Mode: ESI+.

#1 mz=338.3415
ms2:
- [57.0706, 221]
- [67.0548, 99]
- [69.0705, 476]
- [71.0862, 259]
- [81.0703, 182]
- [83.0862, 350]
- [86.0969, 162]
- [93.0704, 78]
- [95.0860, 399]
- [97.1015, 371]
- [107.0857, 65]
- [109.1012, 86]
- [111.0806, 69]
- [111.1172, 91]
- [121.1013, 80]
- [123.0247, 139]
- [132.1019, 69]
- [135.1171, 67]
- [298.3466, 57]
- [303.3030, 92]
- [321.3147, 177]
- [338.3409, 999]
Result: A weak lead: FA 22:1 amide, C22H43NO, [M+H]+. Estimated probability 0.56. Observed at 351 s.
Peak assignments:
- 57.0706 C4H9+
- 67.0548 C5H7+
- 69.0705 C5H9+
- 71.0862 C5H11+
- 81.0703 C6H9+
- 83.0862 C6H11+
- 86.0969 C5H12N+
- 93.0704 C7H9+
- 95.0860 C7H11+
- 97.1015 C7H13+
- 107.0857 C8H11+
- 109.1012 C8H13+
- 111.0806 C7H11O+
- 111.1172 C8H15+
- 121.1013 C9H13+
- 135.1171 C10H15+
- 338.3409 C22H44NO+ precursor

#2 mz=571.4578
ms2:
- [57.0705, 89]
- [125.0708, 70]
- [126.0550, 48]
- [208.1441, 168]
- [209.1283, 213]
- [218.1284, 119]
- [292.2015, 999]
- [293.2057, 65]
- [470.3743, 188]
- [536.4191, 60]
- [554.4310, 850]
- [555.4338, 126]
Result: Ion formula probably C34H59N4O3+. Observed at 352 s.

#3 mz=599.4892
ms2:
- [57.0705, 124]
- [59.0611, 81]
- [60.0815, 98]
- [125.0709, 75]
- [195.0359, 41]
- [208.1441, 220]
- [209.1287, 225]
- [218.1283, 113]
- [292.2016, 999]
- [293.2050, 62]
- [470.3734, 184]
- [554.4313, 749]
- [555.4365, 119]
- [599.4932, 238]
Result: Fragments with one fitting formula: 125.0709 C6H9N2O+, 57.0705 C4H9+. Formula: undetermined. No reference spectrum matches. Observed at 352 s.

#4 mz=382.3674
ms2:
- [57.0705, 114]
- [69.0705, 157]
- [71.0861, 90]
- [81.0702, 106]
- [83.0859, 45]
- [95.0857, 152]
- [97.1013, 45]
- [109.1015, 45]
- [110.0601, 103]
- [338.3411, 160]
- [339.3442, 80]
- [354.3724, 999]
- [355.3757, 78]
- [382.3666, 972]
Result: Fragments with one fitting formula: 110.0601 C6H8NO+, 95.0857 C7H11+, 81.0702 C6H9+, 71.0861 C5H11+, 69.0705 C5H9+, 57.0705 C4H9+. Formula: undetermined. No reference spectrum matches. Observed at 352 s.

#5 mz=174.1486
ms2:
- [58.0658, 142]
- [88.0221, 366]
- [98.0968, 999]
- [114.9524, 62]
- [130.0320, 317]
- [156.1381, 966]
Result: Composition C9H20NO2+; not identified further. Estimated probability 1.00. Observed at 352 s.
Possible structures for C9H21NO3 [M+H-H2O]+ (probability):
- Triisopropanolamine, CC(O)CN(CC(C)O)CC(C)O, p=0.30
- none of these, p=0.70
Peak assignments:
- 58.0658 C3H8N+
- 98.0968 C6H12N+ (C3H8O2 lost)
- 156.1381 C9H18NO+ (H2O lost)

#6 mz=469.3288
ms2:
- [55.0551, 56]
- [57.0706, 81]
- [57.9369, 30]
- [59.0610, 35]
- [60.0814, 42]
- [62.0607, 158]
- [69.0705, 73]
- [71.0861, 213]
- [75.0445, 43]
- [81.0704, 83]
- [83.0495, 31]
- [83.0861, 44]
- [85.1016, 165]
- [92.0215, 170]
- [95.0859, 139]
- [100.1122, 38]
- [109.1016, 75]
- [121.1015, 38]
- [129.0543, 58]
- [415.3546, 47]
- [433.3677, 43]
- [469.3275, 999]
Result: Ion formula probably C28H46NaO4+. Another ion of the same compound would help confirm this. Estimated probability 0.62. Observed at 353 s.
Peak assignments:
- 55.0551 C4H7+
- 57.0706 C4H9+
- 69.0705 C5H9+
- 71.0861 C5H11+
- 75.0445 C3H7O2+
- 81.0704 C6H9+
- 83.0495 C5H7O+
- 83.0861 C6H11+
- 85.1016 C6H13+
- 95.0859 C7H11+
- 109.1016 C8H13+
- 121.1015 C9H13+
- 129.0543 C6H9O3+
- 469.3275 C28H46NaO4+ precursor

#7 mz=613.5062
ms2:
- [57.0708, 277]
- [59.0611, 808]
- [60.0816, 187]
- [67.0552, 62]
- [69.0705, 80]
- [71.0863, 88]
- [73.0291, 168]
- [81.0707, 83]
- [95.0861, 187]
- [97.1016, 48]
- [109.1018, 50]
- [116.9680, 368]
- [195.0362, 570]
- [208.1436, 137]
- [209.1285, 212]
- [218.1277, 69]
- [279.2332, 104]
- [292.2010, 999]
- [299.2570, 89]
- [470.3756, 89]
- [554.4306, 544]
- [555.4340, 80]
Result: Fragments with one fitting formula: 109.1018 C8H13+, 95.0861 C7H11+, 69.0705 C5H9+. Formula: undetermined. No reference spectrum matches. Observed at 353 s.

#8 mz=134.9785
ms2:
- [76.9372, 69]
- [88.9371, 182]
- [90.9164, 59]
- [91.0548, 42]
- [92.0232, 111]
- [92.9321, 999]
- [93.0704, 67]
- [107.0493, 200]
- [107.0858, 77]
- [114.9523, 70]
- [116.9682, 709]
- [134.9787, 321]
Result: Likely inorganic or metal-containing ion. Estimated probability 0.80. Observed at 354 s.

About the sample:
Sample origin: Homo sapiens
MS platform: Q-Exactive MS
Study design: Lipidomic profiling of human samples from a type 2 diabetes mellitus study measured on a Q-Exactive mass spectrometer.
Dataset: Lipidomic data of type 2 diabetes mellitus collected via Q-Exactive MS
